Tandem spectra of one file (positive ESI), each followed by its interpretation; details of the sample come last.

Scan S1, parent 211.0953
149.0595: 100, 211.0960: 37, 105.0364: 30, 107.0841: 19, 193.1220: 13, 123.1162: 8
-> Likely formula C11H14O4 ([M+H]+, ion C11H15O4+). A better scan would help confirm this. Observed at 3.2 min.
Structure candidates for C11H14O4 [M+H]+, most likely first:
2-(2-Hydroxyethoxy)ethyl benzoate, O=C(OCCOCCO)c1ccccc1: 22%
2-(methoxymethoxy)ethyl benzoate, COCOCCOC(=O)c1ccccc1: 4%
other: 74%
Peak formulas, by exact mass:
107.0841 = C8H11+ (C3H4O4 lost)
123.1162 = C9H15+ (C2O4 lost)
149.0595 = C9H9O2+ (C2H6O2 lost)
211.0960 = C11H15O4+ precursor

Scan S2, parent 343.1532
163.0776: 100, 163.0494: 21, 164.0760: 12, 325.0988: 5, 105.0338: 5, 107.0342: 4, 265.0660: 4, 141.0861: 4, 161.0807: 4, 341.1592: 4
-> Composition C20H23O5+; not identified further. A better scan would help confirm this. Much of the strong signal is not assigned to this ion. Observed at 3.2 min.

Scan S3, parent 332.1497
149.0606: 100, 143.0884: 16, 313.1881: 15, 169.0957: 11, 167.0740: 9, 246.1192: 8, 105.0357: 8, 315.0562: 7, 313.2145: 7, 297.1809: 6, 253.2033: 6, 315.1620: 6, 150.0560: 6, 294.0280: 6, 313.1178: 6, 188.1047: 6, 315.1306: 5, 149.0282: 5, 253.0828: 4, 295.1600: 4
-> Composition C18H22NO5+; not identified further. A better scan would help confirm this. Observed at 3.2 min.
Structure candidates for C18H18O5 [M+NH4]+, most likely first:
Diethylene glycol dibenzoate, O=C(OCCOCCOC(=O)c1ccccc1)c1ccccc1: 30%
other: 70%
Peak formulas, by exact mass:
149.0606 = C9H9O2+ (C9H13NO3 lost)
150.0560 = C8H8NO2+ (C10H14O3 lost)

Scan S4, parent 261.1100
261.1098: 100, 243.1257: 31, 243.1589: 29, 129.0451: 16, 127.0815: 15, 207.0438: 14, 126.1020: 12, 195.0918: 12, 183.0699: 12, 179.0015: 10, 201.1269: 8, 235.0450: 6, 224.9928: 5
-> Best ion formula, uncertain: C13H18NaO4+. This ion alone may not settle the call. Observed at 3.3 min.

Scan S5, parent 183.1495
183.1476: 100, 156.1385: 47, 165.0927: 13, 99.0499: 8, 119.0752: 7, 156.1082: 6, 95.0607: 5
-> Composition C10H19N2O+; not identified further. A better scan would help confirm this. Observed at 3.3 min.
Peak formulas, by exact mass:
95.0607 = C5H7N2+ (C5H12O lost)
156.1385 = C9H18NO+ (HCN lost)
183.1476 = C10H19N2O+ precursor

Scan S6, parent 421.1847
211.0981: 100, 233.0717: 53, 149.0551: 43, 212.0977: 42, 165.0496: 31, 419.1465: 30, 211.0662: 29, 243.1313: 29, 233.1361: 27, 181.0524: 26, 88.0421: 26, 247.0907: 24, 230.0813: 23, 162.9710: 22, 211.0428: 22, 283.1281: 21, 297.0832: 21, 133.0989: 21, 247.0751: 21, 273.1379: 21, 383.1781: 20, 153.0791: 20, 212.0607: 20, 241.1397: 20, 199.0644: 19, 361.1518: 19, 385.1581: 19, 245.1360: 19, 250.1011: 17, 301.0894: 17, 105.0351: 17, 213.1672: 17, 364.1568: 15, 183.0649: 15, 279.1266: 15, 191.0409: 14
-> Composition C22H29O8+; not identified further. A better scan would help confirm this. Much of the strong signal is not assigned to this ion. Observed at 3.3 min.

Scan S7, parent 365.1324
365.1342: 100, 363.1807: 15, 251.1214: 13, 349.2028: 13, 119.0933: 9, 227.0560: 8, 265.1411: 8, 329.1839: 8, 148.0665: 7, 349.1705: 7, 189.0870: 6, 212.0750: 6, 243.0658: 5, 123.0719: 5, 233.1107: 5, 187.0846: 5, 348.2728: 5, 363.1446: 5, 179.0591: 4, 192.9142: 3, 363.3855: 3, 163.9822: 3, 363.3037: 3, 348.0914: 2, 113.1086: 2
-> Composition C20H22NaO5+; not identified further. This ion alone may not settle the call. Observed at 3.4 min.

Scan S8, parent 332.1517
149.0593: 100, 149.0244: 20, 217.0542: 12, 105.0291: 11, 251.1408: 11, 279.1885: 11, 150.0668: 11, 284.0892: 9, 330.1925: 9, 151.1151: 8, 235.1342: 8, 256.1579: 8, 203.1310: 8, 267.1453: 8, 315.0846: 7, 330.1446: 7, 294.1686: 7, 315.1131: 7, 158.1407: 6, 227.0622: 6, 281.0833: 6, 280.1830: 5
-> Best ion formula, uncertain: C18H22NO5+. A better scan would help confirm this. Observed at 3.4 min.
Peak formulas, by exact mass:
149.0244 = C8H5O3+ (C10H17NO2 lost)
149.0593 = C9H9O2+ (C9H13NO3 lost)
235.1342 = C14H19O3+ (C4H3NO2 lost)
284.0892 = C16H14NO4+ (C2H8O lost)

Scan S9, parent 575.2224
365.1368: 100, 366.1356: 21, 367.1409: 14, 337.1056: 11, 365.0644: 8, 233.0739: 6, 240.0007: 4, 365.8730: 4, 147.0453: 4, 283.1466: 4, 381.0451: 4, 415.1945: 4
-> Likely formula C31H36O9 ([M+Na]+, ion C31H36NaO9+). A better scan would help confirm this. Observed at 3.4 min.
Peak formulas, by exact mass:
147.0453 = C9H7O2+
367.1409 = C18H23O8+

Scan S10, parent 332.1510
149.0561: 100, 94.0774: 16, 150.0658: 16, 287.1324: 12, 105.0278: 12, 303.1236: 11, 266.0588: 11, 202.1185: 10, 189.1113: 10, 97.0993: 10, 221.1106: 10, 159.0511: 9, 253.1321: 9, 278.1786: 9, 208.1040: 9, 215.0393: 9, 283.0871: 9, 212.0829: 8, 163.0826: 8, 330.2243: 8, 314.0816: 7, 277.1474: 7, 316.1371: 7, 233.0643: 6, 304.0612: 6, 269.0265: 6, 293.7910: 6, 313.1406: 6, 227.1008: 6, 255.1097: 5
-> Composition C18H22NO5+; not identified further. A better scan would help confirm this. Much of the strong signal is not assigned to this ion. Observed at 3.4 min.

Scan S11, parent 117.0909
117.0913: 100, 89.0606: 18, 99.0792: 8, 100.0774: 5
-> Likely formula C6H12O2 ([M+H]+, ion C6H13O2+). Observed at 3.4 min.
Structure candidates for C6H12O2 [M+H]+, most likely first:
Butyl acetate, CCCCOC(C)=O: 38%
ethyl butanoate, CCCC(=O)OCC: 15%
Ethyl isobutyrate, CCOC(=O)C(C)C: 12%
other: 35%
Peak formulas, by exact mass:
89.0606 = C4H9O2+ (C2H4 lost)
99.0792 = C6H11O+ (H2O lost)
117.0913 = C6H13O2+ precursor

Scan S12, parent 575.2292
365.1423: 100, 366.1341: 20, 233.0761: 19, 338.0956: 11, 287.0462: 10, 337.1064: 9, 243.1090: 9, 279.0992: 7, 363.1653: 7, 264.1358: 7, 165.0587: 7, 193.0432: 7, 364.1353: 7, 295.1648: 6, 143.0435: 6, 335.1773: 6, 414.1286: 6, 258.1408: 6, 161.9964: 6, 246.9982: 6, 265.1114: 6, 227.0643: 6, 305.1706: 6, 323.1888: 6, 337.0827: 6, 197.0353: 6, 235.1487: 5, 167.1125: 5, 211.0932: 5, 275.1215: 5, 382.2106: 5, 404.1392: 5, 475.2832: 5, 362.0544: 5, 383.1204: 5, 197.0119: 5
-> Best ion formula, uncertain: C31H36NaO9+. A better scan would help confirm this. Observed at 3.4 min.
Peak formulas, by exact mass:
211.0932 = C9H16NaO4+
233.0761 = C11H14NaO4+
235.1487 = C18H19+
243.1090 = C8H19O8+
295.1648 = C18H24NaO2+
305.1706 = C16H26NaO4+
323.1888 = C18H27O5+
337.0827 = C21H14NaO3+
365.1423 = C22H21O5+

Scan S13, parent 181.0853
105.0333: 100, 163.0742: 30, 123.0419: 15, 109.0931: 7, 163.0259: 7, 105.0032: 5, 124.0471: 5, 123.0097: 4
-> Likely formula C10H12O3 ([M+H]+, ion C10H13O3+). A better scan would help confirm this. Observed at 3.4 min.
Structure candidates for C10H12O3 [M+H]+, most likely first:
3-hydroxypropyl benzoate, O=C(OCCCO)c1ccccc1: 24%
2-hydroxypropyl benzoate, CC(O)COC(=O)c1ccccc1: 8%
other: 68%
Peak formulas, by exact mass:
105.0333 = C7H5O+ (C3H8O2 lost)
163.0742 = C10H11O2+ (H2O lost)

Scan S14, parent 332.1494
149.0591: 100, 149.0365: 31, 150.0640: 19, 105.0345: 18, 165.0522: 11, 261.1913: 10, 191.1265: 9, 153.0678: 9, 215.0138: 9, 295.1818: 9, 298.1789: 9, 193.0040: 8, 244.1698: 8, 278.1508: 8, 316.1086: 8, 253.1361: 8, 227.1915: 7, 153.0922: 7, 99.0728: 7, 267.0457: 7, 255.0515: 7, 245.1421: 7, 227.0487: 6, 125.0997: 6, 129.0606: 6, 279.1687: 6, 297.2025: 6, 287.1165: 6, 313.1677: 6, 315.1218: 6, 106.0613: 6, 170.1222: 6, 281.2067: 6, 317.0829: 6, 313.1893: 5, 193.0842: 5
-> Best ion formula, uncertain: C18H22NO5+. Observed at 3.4 min.
Peak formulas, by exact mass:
105.0345 = C7H5O+
149.0591 = C9H9O2+ (C9H13NO3 lost)
153.0922 = C9H13O2+ (C9H9NO3 lost)
193.0842 = C11H13O3+ (C7H9NO2 lost)
244.1698 = C16H22NO+ (C2O4 lost)
315.1218 = C18H19O5+ (NH3 lost)

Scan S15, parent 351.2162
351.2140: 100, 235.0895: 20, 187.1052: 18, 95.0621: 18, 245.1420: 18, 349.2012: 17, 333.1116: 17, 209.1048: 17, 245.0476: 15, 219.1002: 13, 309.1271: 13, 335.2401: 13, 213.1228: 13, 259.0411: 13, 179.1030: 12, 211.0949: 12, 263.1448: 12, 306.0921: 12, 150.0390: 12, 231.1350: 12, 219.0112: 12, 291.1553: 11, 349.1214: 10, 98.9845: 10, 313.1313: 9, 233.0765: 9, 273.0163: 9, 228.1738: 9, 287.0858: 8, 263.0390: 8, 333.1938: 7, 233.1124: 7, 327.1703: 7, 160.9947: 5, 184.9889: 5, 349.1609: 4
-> Best ion formula, uncertain: C18H32NaO5+. This ion alone may not settle the call. Observed at 3.5 min.

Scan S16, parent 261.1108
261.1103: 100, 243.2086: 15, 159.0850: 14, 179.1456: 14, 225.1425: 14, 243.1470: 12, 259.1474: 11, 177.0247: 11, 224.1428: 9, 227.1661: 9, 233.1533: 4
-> Best ion formula, uncertain: C13H18NaO4+. This ion alone may not settle the call. Observed at 3.5 min.

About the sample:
Source: Homo sapiens
MS platform: maXis
Clinical group: deceased
Extract: 80% methanol
Treatment: decomposition of donor body outdoors
Method: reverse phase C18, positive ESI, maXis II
Material: skin swab
Study: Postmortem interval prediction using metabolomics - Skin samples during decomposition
